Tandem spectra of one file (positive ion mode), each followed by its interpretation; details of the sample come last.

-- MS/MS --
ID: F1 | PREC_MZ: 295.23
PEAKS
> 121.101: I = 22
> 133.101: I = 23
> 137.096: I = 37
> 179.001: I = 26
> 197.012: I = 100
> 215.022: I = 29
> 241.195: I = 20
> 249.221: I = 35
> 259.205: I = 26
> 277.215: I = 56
No formula scored well. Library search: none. Elutes at 5.3 min.

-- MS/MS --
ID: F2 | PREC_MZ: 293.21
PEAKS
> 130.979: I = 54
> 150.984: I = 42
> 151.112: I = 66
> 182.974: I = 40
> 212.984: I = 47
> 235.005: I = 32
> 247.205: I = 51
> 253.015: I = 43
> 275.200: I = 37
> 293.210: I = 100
Small ions: 151.112 C10H15O+. No formula scored well. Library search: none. Elutes at 5.3 min.

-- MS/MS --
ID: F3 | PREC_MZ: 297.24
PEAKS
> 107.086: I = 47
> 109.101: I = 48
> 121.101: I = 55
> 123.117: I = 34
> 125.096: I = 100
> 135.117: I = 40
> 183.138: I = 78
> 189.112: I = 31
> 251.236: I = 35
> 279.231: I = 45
No formula scored well. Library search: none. Elutes at 5.3 min.

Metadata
Organisms in the study include: Homo sapiens, Felis catus
Acquired on: qExactive
This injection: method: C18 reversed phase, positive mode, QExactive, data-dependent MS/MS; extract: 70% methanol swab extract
Project: Fermentation Festival Samples GNPS
